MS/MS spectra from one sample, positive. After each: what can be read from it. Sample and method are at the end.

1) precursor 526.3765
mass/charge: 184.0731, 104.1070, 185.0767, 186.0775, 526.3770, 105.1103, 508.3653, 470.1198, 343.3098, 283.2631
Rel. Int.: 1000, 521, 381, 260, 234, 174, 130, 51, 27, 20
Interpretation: Best ion formula, uncertain: C26H55NO7P+. What was isolated is the M+2 isotope of that ion. Estimated probability 0.87. Observed at 22.5 min.

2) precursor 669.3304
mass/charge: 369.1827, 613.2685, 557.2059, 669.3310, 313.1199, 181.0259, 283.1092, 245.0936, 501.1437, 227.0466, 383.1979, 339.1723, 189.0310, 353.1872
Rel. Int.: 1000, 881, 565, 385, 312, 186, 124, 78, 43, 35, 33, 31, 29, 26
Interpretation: Neutral losses: C4H8 to 613.2685. Ranked ion formulas (unconfirmed): C41H46N2NaO5+, score 0.13. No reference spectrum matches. Observed at 22.1 min.

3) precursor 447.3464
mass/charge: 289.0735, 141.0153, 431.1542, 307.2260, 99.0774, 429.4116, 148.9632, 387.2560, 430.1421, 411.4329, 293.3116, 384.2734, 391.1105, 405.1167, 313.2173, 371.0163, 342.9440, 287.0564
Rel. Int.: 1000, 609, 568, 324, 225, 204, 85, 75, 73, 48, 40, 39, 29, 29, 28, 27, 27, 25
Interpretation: Best ion formula, uncertain: C28H47O4+. Some main peaks are unassigned, so the spectrum may be mixed. Observed at 22.4 min.

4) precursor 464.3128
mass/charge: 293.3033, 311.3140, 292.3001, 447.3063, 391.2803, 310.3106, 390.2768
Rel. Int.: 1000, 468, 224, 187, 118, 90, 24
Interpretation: The ion is C23H47NO6P+. Observed at 21.1 min.

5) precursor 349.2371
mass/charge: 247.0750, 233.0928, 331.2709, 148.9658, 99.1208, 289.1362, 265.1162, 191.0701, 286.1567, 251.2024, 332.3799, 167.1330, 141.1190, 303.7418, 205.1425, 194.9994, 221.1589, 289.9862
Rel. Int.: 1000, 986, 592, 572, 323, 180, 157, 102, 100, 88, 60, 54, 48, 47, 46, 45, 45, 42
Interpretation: The ion is C21H33O4+. This scan alone may not settle the call. Some main peaks are unassigned, so the spectrum may be mixed. Observed at 23.0 min.

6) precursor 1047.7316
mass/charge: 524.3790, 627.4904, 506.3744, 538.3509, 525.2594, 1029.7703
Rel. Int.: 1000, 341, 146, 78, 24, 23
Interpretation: The ion is C52H109N2O14P2+. This scan alone may not settle the call. Some main peaks are unassigned, so the spectrum may be mixed. Observed at 22.9 min.

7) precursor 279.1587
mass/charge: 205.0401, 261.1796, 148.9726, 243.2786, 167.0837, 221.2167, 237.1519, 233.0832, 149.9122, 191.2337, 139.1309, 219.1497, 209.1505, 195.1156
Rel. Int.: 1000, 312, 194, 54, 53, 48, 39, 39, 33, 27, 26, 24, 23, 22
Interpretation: The ion is C16H23O4+. This scan alone may not settle the call. Some main peaks are unassigned, so the spectrum may be mixed. Observed at 22.9 min.

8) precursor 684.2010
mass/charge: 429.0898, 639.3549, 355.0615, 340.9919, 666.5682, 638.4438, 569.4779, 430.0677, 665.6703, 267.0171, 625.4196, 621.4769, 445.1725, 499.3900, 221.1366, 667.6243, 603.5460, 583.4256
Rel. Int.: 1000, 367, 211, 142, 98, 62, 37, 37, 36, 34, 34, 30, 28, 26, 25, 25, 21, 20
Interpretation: Reads as siloxane background ion. This scan alone may not settle the call. Estimated probability 0.93. Observed at 21.2 min.

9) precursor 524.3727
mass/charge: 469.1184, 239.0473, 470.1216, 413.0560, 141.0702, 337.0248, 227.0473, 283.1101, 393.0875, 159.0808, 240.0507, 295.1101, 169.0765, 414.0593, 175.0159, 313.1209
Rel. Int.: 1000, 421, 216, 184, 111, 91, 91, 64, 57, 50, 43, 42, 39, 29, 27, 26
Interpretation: The ion is C26H55NO7P+. Some main peaks are unassigned, so the spectrum may be mixed. Observed at 21.6 min.

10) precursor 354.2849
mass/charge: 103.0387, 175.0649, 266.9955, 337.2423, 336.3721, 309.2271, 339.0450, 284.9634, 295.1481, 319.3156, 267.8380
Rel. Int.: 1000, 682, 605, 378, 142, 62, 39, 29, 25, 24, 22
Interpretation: Reads as siloxane background ion. This scan alone may not settle the call. Estimated probability 0.93. Observed at 20.8 min.

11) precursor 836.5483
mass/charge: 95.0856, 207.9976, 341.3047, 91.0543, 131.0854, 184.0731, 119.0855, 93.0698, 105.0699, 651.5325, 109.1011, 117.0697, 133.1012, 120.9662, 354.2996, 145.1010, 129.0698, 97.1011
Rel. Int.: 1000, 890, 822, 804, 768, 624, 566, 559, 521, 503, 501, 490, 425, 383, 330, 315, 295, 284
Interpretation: Low-mass fragments fit 145.1010 C11H13+, 133.1012 C10H13+, 131.0854 C10H11+, 129.0698 C10H9+, 119.0855 C9H11+, 117.0697 C9H9+, 109.1011 C8H13+, 105.0699 C8H9+, 97.1011 C7H13+, 95.0856 C7H11+, 93.0698 C7H9+, 91.0543 C7H7+. No confident formula. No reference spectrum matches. Observed at 21.8 min.

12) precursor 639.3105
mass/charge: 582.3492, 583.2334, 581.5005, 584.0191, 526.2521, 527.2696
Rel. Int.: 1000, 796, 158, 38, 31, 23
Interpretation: Best ion formula, uncertain: C33H51O8P2+. What was isolated is the M+2 isotope of that ion. Observed at 21.3 min.

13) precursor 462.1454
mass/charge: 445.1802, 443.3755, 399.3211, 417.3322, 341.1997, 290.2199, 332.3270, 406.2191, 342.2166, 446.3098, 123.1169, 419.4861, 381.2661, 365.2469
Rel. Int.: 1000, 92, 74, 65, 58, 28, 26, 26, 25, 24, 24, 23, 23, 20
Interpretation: Reads as siloxane background ion. This scan alone may not settle the call. Estimated probability 0.93. Observed at 23.1 min.

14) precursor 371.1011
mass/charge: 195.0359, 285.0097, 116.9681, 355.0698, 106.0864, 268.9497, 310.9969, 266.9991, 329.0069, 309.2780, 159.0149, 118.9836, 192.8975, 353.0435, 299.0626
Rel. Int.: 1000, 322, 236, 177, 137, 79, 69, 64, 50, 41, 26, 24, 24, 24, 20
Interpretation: Reads as siloxane background ion. This scan alone may not settle the call. Estimated probability 0.93. Observed at 20.9 min.

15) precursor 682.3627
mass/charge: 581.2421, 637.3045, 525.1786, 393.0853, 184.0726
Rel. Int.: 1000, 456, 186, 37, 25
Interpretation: Neutral losses: C2H7N to 637.3045. Ranked ion formulas (unconfirmed): C35H58NO8P2+, score 0.19. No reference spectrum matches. Observed at 22.4 min.

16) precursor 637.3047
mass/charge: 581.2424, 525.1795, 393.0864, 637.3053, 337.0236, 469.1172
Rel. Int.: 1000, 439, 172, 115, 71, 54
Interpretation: Neutral losses: C4H8 to 581.2424. Ranked ion formulas (unconfirmed): C29H49O15+, score 0.77. If right, neutral C29H48O15, [M+H]+. If C29H49O15+: peaks explained: 581.2424 C25H41O15+, 525.1795 C21H33O15+, 469.1172 C17H25O15+, 393.0864 C11H21O15+, 337.0236 C7H13O15+. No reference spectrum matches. Observed at 22.4 min.

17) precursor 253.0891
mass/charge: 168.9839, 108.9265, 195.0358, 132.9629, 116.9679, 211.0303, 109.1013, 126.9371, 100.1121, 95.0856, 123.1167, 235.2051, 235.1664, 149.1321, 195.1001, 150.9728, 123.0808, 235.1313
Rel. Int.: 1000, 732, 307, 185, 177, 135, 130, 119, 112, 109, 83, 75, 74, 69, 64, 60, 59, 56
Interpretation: Low-mass fragments fit 149.1321 C11H17+, 123.1167 C9H15+, 123.0808 C8H11O+, 109.1013 C8H13+, 95.0856 C7H11+. No confident formula. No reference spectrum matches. Observed at 23.4 min.

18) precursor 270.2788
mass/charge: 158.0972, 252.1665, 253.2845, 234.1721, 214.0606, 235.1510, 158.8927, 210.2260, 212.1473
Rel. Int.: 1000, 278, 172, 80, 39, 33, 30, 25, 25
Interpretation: Best ion formula, uncertain: C17H36NO+. Some main peaks are unassigned, so the spectrum may be mixed. Observed at 22.0 min.

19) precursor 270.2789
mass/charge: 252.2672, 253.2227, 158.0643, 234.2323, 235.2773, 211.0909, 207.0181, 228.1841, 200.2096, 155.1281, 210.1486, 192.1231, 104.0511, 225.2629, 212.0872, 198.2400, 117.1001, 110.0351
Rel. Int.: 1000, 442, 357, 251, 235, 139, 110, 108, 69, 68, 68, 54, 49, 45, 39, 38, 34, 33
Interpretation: Best ion formula, uncertain: C17H36NO+. Observed at 23.3 min.

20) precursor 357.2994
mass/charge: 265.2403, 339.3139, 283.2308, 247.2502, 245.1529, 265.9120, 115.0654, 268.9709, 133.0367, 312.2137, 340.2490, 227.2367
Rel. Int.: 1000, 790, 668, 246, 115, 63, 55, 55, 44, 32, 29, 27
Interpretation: The ion is C21H41O4+. This scan alone may not settle the call. Some main peaks are unassigned, so the spectrum may be mixed. Observed at 23.6 min.

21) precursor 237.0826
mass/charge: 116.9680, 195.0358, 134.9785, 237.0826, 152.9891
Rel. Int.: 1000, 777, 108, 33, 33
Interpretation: Probably not a sample metabolite as such: calcium adduct ion, CaC8H21O3S+. Estimated probability 0.93. Observed at 22.8 min.

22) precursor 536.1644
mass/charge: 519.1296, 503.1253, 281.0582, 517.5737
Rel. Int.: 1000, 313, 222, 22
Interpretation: Reads as siloxane background ion. This scan alone may not settle the call. Estimated probability 0.93. Observed at 22.3 min.

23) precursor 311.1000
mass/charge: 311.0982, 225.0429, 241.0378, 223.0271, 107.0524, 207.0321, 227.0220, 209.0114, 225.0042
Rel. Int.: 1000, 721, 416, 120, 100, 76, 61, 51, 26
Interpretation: Reads as siloxane background ion. Estimated probability 0.95. Observed at 21.7 min.

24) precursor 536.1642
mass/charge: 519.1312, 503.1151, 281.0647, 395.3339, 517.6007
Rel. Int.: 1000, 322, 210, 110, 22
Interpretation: Reads as siloxane background ion. This scan alone may not settle the call. Estimated probability 0.93. Observed at 23.5 min.

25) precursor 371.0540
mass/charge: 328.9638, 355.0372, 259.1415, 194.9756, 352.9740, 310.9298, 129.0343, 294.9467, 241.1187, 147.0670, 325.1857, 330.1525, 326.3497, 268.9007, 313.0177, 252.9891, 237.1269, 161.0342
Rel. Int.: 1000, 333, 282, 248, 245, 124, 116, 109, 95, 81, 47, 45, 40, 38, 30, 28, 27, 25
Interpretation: Reads as metal adduct ion. This scan alone may not settle the call. Estimated probability 0.76. Observed at 22.0 min.

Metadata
Source: Mus musculus
Acquired on: LTQ Orbitrap Velos Pro
Study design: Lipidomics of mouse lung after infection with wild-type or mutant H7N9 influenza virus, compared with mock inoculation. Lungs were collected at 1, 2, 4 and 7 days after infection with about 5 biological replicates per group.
This injection: time: 1 days; material: lung; treatment: mock inoculation (PBS); method: lipidomics LC-MS/MS positive mode, LTQ Orbitrap Velos Pro
Project: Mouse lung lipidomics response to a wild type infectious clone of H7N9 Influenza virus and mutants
